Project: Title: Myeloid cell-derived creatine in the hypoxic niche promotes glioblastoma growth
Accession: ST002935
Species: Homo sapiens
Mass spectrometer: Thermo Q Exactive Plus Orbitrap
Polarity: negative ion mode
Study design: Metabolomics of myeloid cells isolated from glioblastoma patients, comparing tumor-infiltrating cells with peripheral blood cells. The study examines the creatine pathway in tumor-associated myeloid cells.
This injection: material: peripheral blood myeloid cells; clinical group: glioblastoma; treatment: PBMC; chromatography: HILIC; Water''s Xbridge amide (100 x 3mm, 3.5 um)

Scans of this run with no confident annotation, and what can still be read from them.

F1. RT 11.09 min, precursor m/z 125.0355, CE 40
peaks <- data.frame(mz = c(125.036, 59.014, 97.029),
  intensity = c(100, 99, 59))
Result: C5H5N2O2-; most likely C5H6N2O2 as [M-H]-. No structure assigned. A better scan would help confirm this. (p = 0.76).
Annotated peaks: m/z 125.036 precursor; m/z 59.014 C2H3O2- (loss of C3H2N2)

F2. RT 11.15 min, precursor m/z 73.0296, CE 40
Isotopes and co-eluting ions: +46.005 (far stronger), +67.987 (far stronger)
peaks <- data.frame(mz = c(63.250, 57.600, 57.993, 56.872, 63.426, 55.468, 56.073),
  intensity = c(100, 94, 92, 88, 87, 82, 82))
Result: The ion is C3H5O2-. May be an in-source fragment. Much of the strong signal is not assigned to this ion.

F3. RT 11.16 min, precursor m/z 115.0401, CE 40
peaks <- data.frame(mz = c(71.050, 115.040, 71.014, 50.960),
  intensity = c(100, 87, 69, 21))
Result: C5H7O3-; most likely C5H8O3 as [M-H]-. No structure assigned. (p = 0.90) The spectrum may be mixed.
Possible structures for C5H8O3 [M-H]- (probability): 2-methyloxetane-3-carboxylic acid, CC1OCC1C(=O)O, p=14%; 2,3-dimethyloxirane-2-carboxylic acid, CC1OC1(C)C(=O)O, p=10%; 4-hydroxypent-2-enoic acid, CC(O)C=CC(=O)O, p=7%; 3-Oxopentanoic acid, CCC(=O)CC(=O)O, p=7%; Levulinic acid, CC(=O)CCC(=O)O, p=4%; not listed, p=58%
Annotated peaks: m/z 115.040 precursor; m/z 71.050 C4H7O- (loss of CO2); m/z 71.014 C3H3O2- (loss of C2H4O)

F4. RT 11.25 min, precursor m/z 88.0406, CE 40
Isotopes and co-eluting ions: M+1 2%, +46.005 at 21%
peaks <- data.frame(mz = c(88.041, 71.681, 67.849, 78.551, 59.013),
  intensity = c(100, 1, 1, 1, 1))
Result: The ion is C3H6NO2-. May be an in-source fragment.

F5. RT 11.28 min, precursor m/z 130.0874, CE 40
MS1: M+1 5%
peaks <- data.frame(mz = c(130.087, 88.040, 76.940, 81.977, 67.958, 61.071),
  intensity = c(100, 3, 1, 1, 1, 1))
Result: The ion is C6H12NO2-.

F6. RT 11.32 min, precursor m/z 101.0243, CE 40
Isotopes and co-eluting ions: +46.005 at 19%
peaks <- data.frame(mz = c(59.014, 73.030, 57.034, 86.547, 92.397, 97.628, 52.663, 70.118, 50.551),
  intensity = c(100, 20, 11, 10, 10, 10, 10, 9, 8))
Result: The ion is C4H5O3-. (p = 1.00).
Annotated peaks: m/z 73.030 C3H5O2- (loss of CO); m/z 59.014 C2H3O2- (loss of C2H2O); m/z 57.034 C3H5O- (loss of CO2)

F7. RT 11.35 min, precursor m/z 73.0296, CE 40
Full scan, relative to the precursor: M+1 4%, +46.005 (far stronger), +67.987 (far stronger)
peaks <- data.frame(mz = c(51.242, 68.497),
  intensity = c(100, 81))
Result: The ion is C3H5O2-. May be an in-source fragment. Much of the strong signal is not assigned to this ion.

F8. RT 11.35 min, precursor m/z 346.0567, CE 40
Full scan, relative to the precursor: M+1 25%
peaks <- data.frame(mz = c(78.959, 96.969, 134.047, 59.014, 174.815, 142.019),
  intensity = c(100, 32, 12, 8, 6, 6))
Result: Likely adenosine 5'-monophosphate, Nc1ncnc2c1ncn2C1OC(COP(=O)(O)O)C(O)C1O (C10H14N5O7P, [M-H]-). Class: Purine nucleotides. (p = 0.84).
Possible structures for C10H14N5O7P [M-H]- (probability): adenosine 5'-monophosphate, Nc1ncnc2c1ncn2C1OC(COP(=O)(O)O)C(O)C1O, p=84%; not listed, p=16%
Annotated peaks: m/z 134.047 C5H4N5- deprotonated adenine; m/z 96.969 H2O4P- dihydrogen phosphate; m/z 78.959 O3P- metaphosphate; m/z 59.014 C2H3O2-

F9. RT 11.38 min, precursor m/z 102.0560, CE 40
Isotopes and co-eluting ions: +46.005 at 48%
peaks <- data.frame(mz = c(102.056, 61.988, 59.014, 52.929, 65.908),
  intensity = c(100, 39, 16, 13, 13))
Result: The ion is C4H8NO2-.

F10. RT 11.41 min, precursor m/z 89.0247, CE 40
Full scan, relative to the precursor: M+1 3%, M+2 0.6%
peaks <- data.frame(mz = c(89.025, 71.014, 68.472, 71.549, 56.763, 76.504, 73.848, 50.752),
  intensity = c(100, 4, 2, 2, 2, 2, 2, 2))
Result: The ion is C3H5O3-. A better scan would help confirm this.

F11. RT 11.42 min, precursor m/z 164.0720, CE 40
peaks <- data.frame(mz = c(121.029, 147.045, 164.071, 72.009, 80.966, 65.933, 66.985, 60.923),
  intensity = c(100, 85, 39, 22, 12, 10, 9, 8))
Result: [M-H]- of C9H11NO2; best candidate, uncertain: Phenylalanine, NC(Cc1ccccc1)C(=O)O. (p = 0.54).
Possible structures for C9H11NO2 [M-H]- (probability): Phenylalanine, NC(Cc1ccccc1)C(=O)O, p=54%; not listed, p=46%
Annotated peaks: m/z 164.071 precursor; m/z 147.045 C9H7O2- (loss of NH3); m/z 121.029 C7H5O2- (loss of C2H5N); m/z 72.009 C2H2NO2- (loss of C7H8)

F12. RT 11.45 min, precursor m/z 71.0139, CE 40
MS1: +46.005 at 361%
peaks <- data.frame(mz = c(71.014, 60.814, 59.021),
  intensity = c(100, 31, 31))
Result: The ion is C3H3O2-. May be an in-source fragment.

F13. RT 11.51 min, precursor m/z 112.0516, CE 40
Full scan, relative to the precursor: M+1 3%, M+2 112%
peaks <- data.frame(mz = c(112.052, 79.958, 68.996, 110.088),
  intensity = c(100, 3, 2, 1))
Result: Best ion formula, uncertain: C4H6N3O-.

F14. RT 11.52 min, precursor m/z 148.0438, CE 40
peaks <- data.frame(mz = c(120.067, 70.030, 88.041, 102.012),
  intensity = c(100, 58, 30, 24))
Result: The ion is C5H10NO2S-. Much of the strong signal is not assigned to this ion. The spectrum may be mixed.

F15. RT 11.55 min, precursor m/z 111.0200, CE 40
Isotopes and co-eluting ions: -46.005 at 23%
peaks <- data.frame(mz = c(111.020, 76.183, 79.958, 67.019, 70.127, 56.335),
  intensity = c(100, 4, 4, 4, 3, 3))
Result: The ion is C4H3N2O2-.

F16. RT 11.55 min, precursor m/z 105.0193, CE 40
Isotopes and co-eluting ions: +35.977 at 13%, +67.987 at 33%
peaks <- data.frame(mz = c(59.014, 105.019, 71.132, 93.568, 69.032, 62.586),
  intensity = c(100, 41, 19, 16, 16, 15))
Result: The ion is C3H5O4-. A better scan would help confirm this. (p = 0.98).
Annotated peaks: m/z 105.019 precursor; m/z 59.014 C2H3O2- (loss of CH2O2)

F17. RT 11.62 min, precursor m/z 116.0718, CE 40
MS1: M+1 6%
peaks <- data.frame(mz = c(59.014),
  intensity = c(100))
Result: The ion is C5H10NO2-. (p = 1.00).
Annotated peaks: m/z 59.014 C2H3O2- (loss of C3H7N)

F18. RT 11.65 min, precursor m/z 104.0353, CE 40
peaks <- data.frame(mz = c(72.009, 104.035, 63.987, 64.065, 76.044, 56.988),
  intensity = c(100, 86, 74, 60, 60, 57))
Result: C3H6NO3-; most likely C3H7NO3 as [M-H]-. No structure assigned.

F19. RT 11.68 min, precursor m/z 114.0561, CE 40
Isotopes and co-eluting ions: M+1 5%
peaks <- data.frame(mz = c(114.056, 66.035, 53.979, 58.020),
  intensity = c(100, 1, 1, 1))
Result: C5H8NO2-; most likely C5H9NO2 as [M-H]-. No structure assigned. (p = 0.89).
Annotated peaks: m/z 114.056 precursor; m/z 66.035 C4H4N- (loss of CH4O2)

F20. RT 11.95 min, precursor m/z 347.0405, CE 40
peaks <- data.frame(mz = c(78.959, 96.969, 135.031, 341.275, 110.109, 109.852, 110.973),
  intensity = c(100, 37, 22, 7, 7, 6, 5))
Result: Likely Inosine-5'-monophosphate, O=c1nc[nH]c2c1ncn2C1OC(COP(=O)(O)O)C(O)C1O (C10H13N4O8P, [M-H]-). Class: Purine nucleotides. (p = 0.90).
Possible structures for C10H13N4O8P [M-H]- (probability): Inosine-5'-monophosphate, O=c1nc[nH]c2c1ncn2C1OC(COP(=O)(O)O)C(O)C1O, p=90%; not listed, p=10%
Annotated peaks: m/z 135.031 C5H3N4O- (*n1cnc2c(=O)nc[nH]c21); m/z 96.969 H2O4P- dihydrogen phosphate; m/z 78.959 O3P- metaphosphate

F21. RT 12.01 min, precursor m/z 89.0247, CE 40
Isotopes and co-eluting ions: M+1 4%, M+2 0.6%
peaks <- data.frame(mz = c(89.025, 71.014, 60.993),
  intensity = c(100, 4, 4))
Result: C3H5O3-; most likely C3H6O3 as [M-H]-. No structure assigned. A better scan would help confirm this. (p = 0.71).
Possible structures for C3H6O3 [M-H]- (probability): Lactic acid, CC(O)C(=O)O, p=23%; Dihydroxyacetone, O=C(CO)CO, p=3%; 1,1-dihydroxypropan-2-one, CC(=O)C(O)O, p=3%; not listed, p=71%
Annotated peaks: m/z 89.025 precursor; m/z 71.014 C3H3O2- (loss of H2O); m/z 60.993 CHO3- (loss of C2H4)

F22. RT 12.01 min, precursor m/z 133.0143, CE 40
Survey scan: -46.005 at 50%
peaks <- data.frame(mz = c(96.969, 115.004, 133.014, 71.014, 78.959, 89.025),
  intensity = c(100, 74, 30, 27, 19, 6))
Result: The ion is C4H5O5-.

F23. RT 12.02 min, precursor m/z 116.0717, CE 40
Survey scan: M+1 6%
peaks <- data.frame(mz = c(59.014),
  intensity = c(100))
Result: The ion is C5H10NO2-. (p = 1.00).
Annotated peaks: m/z 59.014 C2H3O2- (loss of C3H7N)

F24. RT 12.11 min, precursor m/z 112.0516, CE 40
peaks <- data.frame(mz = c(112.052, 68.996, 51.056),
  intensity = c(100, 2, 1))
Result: The ion is C4H6N3O-. A better scan would help confirm this.

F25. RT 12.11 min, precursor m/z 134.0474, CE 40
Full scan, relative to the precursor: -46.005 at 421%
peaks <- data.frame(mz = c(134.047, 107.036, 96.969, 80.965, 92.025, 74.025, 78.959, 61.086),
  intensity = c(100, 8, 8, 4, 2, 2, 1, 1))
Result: The ion is C5H4N5-.
